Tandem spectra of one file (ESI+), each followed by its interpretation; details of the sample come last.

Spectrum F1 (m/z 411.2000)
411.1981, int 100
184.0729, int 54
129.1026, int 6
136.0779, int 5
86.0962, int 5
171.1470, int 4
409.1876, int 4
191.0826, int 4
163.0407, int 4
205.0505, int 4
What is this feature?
Low-mass fragments fit 129.1026 C6H13N2O+, 86.0962 C5H12N+. No confident formula. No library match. It comes off at 3.8 min.

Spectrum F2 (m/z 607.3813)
213.1234, int 100 C10H17N2O3+
296.1984, int 79 C17H28O4+•
197.1282, int 72 C10H17N2O2+
169.1331, int 43 C9H17N2O+
287.0552, int 37 C15H11O6+
395.2646, int 24 C20H35N4O4+
297.1999, int 18
214.1247, int 15
367.2722, int 14
198.1316, int 12
Best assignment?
C30H51N6O7+; most likely C30H50N6O7 as [M+H]+. No structure assigned. It comes off at 3.9 min.
Possible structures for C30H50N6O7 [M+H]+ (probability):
- 0.21 CC(C)C(NC(=O)C1CCCN1)C(=O)NC(C(=O)NC(C(=O)N1CCCC1C(=O)N1CCCC1C(=O)O)C(C)C)C(C)C
- 0.06 CC(C)C(N)C(=O)N1CCCC1C(=O)NC(C(=O)NC(C(=O)N1CCCC1C(=O)N1CCCC1C(=O)O)C(C)C)C(C)C (in silico)
- 0.73 not listed

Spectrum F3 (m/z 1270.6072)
1270.6071, int 100 C58H96NO29+ (precursor)
1210.5876, int 27 C56H92NO27+ (loss of C2H4O2)
1211.5878, int 17
1212.5946, int 7
1090.5441, int 4 C52H84NO23+
1030.5236, int 4 C50H80NO21+
1048.5366, int 3
1031.5256, int 2 C47H83O24+
1091.5465, int 2
163.0605, int 2 C6H11O5+
Annotation?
C58H96NO29+; most likely C58H95NO29 as [M+H]+. No structure assigned. Likely class: Steroids and steroid derivatives. It comes off at 4.3 min.
Possible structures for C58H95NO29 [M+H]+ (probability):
- 0.47 Esculeoside A, CC(=O)OC1CC(COC2OC(CO)C(O)C(O)C2O)CNC12OC1CC3C4CCC5CC(OC6OC(CO)C(OC7OC(CO)C(O)C(OC8OCC(O)C(O)C8O)C7OC7OC(CO)C(O)C(O)C7O)C(O)C6O)CCC5(C)C4CCC3(C)C1C2C
- 0.09 CC(=O)OC1C(OC2OC(CO)C(O)C(O)C2O)C(C)CNC12OC1CC3C4CCC5CC(OC6OC(CO)C(OC7OC(CO)C(O)C(OC8OCC(O)C(O)C8O)C7OC7OC(CO)C(O)C(O)C7O)C(O)C6O)CCC5(C)C4CCC3(C)C1C2C
- 0.09 CC(=O)OC1CC(COC2OC(CO)C(O)C(O)C2O)CNC12OC1CC3C4CCC5CC(OC6OC(CO)C(OC7OC(CO)C(OC8OCC(O)C(O)C8O)C(O)C7OC7OC(CO)C(O)C(O)C7O)C(O)C6O)CCC5(C)C4CCC3(C)C1C2C
- 0.06 CC(=O)OC1CC(COC2OC(CO)C(O)C(O)C2O)CNC12OC1CC3C4CCC5CC(OC6OC(CO)C(OC7OC(CO)C(O)C(O)C7OC7OC(CO)C(O)C(OC8OCC(O)C(O)C8O)C7O)C(O)C6O)CCC5(C)C4CCC3(C)C1C2C
- 0.29 not listed

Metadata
Source given for the study: food metagenome
Instrument: maXis
Study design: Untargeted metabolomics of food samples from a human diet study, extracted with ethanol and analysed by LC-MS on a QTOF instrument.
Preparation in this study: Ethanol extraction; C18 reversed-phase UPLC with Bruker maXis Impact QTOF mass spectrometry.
Method: C18 RP-UPLC, Bruker maXis Impact QTOF
Material: food
Extract: ethanol
Project: ONR - Human Diet - QTOF
Tags: food
Repository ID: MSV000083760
